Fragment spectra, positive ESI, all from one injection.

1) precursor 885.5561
mz:885.5576 int:0.75 = C55H73N4O6+ precursor
mz:867.5486 int:0.37
mz:610.2734 int:0.25
mz:609.2704 int:0.66 = C35H37N4O6+
mz:608.2624 int:0.21 = C35H36N4O6+•
mz:594.2772 int:0.32
mz:593.2742 int:0.76 = C35H37N4O5+
mz:592.2660 int:0.56 = C35H36N4O5+•
mz:591.2596 int:1.00 = C35H35N4O5+
mz:533.2532 int:0.34 = C33H33N4O3+
Interpretation: C55H73N4O6+; most likely C55H72N4O6 as [M+H]+. No structure assigned. Likely class: Tetrapyrroles and derivatives. A better scan would help confirm this. It comes off at 7.7 min.
Possible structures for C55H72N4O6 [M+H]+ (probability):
  C=CC1=C(C)C2=NC1=CC1=NC(=C(CC)C1=CO)C=c1[nH]c3c(c1C)C(=O)C(C(=O)OC)C=3C1=NC(=C2)C(C)C1CCC(=O)OCC=C(C)CCCC(C)CCCC(C)CCCC(C)C (30%)
  C=CC1=C(C)C2=NC1=CC1=NC(=CC3=NC4=C(C5=NC(=C2)C(C)C5CCC(=O)OCC=C(C)CCCC(C)CCCC(C)CCCC(C)C)C(O)(C(=O)OC)C(=O)C4=C3C)C(CC)=C1C (6%)
  C=CC1=C2C=C3N=C(C=c4[nH]c5c(c4C)C(=O)C(C(=O)OC)C=5C4=NC(=CC(=N2)C1=CO)C(C)C4CCC(=O)OCC=C(C)CCCC(C)CCCC(C)CCCC(C)C)C(CC)=C3C (3%)
  none of these (61%)

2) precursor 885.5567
mz:885.5556 int:1.00 = C55H73N4O6+ precursor
mz:867.5443 int:0.13 = C55H71N4O5+ loss of H2O
mz:609.2676 int:0.21
mz:608.2606 int:0.14
mz:607.2543 int:0.34 = C35H35N4O6+
mz:594.2781 int:0.09
mz:593.2740 int:0.26 = C35H37N4O5+
mz:592.2670 int:0.17
mz:591.2601 int:0.25 = C35H35N4O5+
mz:533.2529 int:0.16 = C33H33N4O3+
Interpretation: C55H73N4O6+; most likely C55H72N4O6 as [M+H]+. No structure assigned. Likely class: Tetrapyrroles and derivatives. A better scan would help confirm this. It comes off at 7.7 min.
Possible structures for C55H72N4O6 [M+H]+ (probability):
  C=CC1=C(C)C2=NC1=CC1=NC(=C(CC)C1=CO)C=c1[nH]c3c(c1C)C(=O)C(C(=O)OC)C=3C1=NC(=C2)C(C)C1CCC(=O)OCC=C(C)CCCC(C)CCCC(C)CCCC(C)C (30%)
  C=CC1=C(C)C2=NC1=CC1=NC(=CC3=NC4=C(C5=NC(=C2)C(C)C5CCC(=O)OCC=C(C)CCCC(C)CCCC(C)CCCC(C)C)C(O)(C(=O)OC)C(=O)C4=C3C)C(CC)=C1C (6%)
  C=CC1=C2C=C3N=C(C=c4[nH]c5c(c4C)C(=O)C(C(=O)OC)C=5C4=NC(=CC(=N2)C1=CO)C(C)C4CCC(=O)OCC=C(C)CCCC(C)CCCC(C)CCCC(C)C)C(CC)=C3C (3%)
  none of these (61%)

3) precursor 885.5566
mz:885.5543 int:1.00 = C55H73N4O6+ precursor
mz:609.2678 int:0.11
mz:608.2593 int:0.21
mz:607.2543 int:0.42 = C35H35N4O6+
mz:606.2465 int:0.10 = C35H34N4O6+•
mz:593.2754 int:0.06 = C35H37N4O5+
mz:592.2625 int:0.08
mz:591.2585 int:0.15 = C35H35N4O5+
mz:548.2379 int:0.05
mz:547.2343 int:0.09 = C33H31N4O4+
Interpretation: C55H73N4O6+; most likely C55H72N4O6 as [M+H]+. No structure assigned. Likely class: Tetrapyrroles and derivatives. It comes off at 7.7 min.
Possible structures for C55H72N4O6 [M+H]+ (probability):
  C=CC1=C(C)C2=NC1=CC1=NC(=C(CC)C1=CO)C=c1[nH]c3c(c1C)C(=O)C(C(=O)OC)C=3C1=NC(=C2)C(C)C1CCC(=O)OCC=C(C)CCCC(C)CCCC(C)CCCC(C)C (30%)
  C=CC1=C(C)C2=NC1=CC1=NC(=CC3=NC4=C(C5=NC(=C2)C(C)C5CCC(=O)OCC=C(C)CCCC(C)CCCC(C)CCCC(C)C)C(O)(C(=O)OC)C(=O)C4=C3C)C(CC)=C1C (7%)
  C=CC1=C2C=C3N=C(C=c4[nH]c5c(c4C)C(=O)C(C(=O)OC)C=5C4=NC(=CC(=N2)C1=CO)C(C)C4CCC(=O)OCC=C(C)CCCC(C)CCCC(C)CCCC(C)C)C(CC)=C3C (4%)
  none of these (59%)

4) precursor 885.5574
mz:885.5576 int:1.00 = C55H73N4O6+ precursor
mz:883.5413 int:0.10
mz:609.2596 int:0.05
mz:608.2583 int:0.21
mz:607.2562 int:0.45 = C35H35N4O6+
mz:606.2459 int:0.12 = C35H34N4O6+•
mz:605.2382 int:0.07 = C35H33N4O6+
mz:593.2767 int:0.06 = C35H37N4O5+
mz:548.2400 int:0.06 = C33H32N4O4+•
mz:547.2319 int:0.12 = C33H31N4O4+
Interpretation: C55H73N4O6+; most likely C55H72N4O6 as [M+H]+. No structure assigned. Likely class: Tetrapyrroles and derivatives. It comes off at 7.8 min.
Possible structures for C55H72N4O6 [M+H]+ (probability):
  C=CC1=C(C)C2=NC1=CC1=NC(=C(CC)C1=CO)C=c1[nH]c3c(c1C)C(=O)C(C(=O)OC)C=3C1=NC(=C2)C(C)C1CCC(=O)OCC=C(C)CCCC(C)CCCC(C)CCCC(C)C (30%)
  C=CC1=C(C)C2=NC1=CC1=NC(=CC3=NC4=C(C5=NC(=C2)C(C)C5CCC(=O)OCC=C(C)CCCC(C)CCCC(C)CCCC(C)C)C(O)(C(=O)OC)C(=O)C4=C3C)C(CC)=C1C (7%)
  C=CC1=C2C=C3N=C(C=c4[nH]c5c(c4C)C(=O)C(C(=O)OC)C=5C4=NC(=CC(=N2)C1=CO)C(C)C4CCC(=O)OCC=C(C)CCCC(C)CCCC(C)CCCC(C)C)C(CC)=C3C (4%)
  none of these (59%)

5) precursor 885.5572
mz:885.5562 int:1.00 = C55H73N4O6+ precursor
mz:883.5417 int:0.25
mz:608.2585 int:0.15
mz:607.2554 int:0.42 = C35H35N4O6+
mz:606.2449 int:0.16 = C35H34N4O6+•
mz:605.2414 int:0.17 = C35H33N4O6+
mz:594.2770 int:0.05 = C41H38O4+•
mz:593.2733 int:0.09
mz:548.2386 int:0.06
mz:547.2333 int:0.09 = C33H31N4O4+
Interpretation: C55H73N4O6+; most likely C55H72N4O6 as [M+H]+. No structure assigned. Likely class: Tetrapyrroles and derivatives. A better scan would help confirm this. It comes off at 7.8 min.
Possible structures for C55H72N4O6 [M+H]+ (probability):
  C=CC1=C(C)C2=NC1=CC1=NC(=C(CC)C1=CO)C=c1[nH]c3c(c1C)C(=O)C(C(=O)OC)C=3C1=NC(=C2)C(C)C1CCC(=O)OCC=C(C)CCCC(C)CCCC(C)CCCC(C)C (30%)
  C=CC1=C(C)C2=NC1=CC1=NC(=CC3=NC4=C(C5=NC(=C2)C(C)C5CCC(=O)OCC=C(C)CCCC(C)CCCC(C)CCCC(C)C)C(O)(C(=O)OC)C(=O)C4=C3C)C(CC)=C1C (6%)
  C=CC1=C2C=C3N=C(C=c4[nH]c5c(c4C)C(=O)C(C(=O)OC)C=5C4=NC(=CC(=N2)C1=CO)C(C)C4CCC(=O)OCC=C(C)CCCC(C)CCCC(C)CCCC(C)C)C(CC)=C3C (3%)
  none of these (61%)

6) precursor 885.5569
mz:885.5551 int:1.00 = C55H73N4O6+ precursor
mz:883.5416 int:0.44
mz:608.2585 int:0.16
mz:607.2534 int:0.40 = C35H35N4O6+
mz:606.2455 int:0.17 = C35H34N4O6+•
mz:605.2401 int:0.26 = C35H33N4O6+
mz:594.2750 int:0.06 = C41H38O4+•
mz:593.2755 int:0.13 = C35H37N4O5+
mz:547.2338 int:0.08 = C33H31N4O4+
mz:533.2522 int:0.05 = C30H35N3O6+•
Interpretation: C55H73N4O6+; most likely C55H72N4O6 as [M+H]+. No structure assigned. A better scan would help confirm this. It comes off at 7.9 min.
Possible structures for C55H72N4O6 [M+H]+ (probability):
  C=CC1=C(C)C2=NC1=CC1=NC(=C(CC)C1=CO)C=c1[nH]c3c(c1C)C(=O)C(C(=O)OC)C=3C1=NC(=C2)C(C)C1CCC(=O)OCC=C(C)CCCC(C)CCCC(C)CCCC(C)C (30%)
  C=CC1=C(C)C2=NC1=CC1=NC(=CC3=NC4=C(C5=NC(=C2)C(C)C5CCC(=O)OCC=C(C)CCCC(C)CCCC(C)CCCC(C)C)C(O)(C(=O)OC)C(=O)C4=C3C)C(CC)=C1C (5%)
  C=CC1=C2C=C3N=C(C=c4[nH]c5c(c4C)C(=O)C(C(=O)OC)C=5C4=NC(=CC(=N2)C1=CO)C(C)C4CCC(=O)OCC=C(C)CCCC(C)CCCC(C)CCCC(C)C)C(CC)=C3C (3%)
  none of these (62%)

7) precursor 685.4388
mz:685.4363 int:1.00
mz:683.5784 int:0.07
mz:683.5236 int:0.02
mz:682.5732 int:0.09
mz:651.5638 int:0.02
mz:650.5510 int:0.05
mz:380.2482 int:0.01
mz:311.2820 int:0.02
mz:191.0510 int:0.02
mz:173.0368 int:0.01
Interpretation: Tentative composition C42H63NaO4P+. This ion alone may not settle the call. It comes off at 7.9 min.

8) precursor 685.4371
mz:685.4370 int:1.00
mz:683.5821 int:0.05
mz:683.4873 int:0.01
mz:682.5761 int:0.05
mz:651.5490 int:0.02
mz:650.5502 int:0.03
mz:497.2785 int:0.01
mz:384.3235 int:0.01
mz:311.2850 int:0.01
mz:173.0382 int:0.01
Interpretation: Composition C42H63NaO4P+; not identified further. This ion alone may not settle the call. It comes off at 7.9 min.

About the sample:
Sample origin: Moorena bouillonii
MS platform: impact HD
Setting: Guam
Shrimp association: nonshrimp
Material: cyanobacterial biomass
Latitude and longitude as deposited: 13.44 N, 144.64 E
Extract: dichloromethane-methanol (2:1)
Title: Moorena bouillonii extracts
Tags: Cyanobacterium, Moorena bouillonii
MassIVE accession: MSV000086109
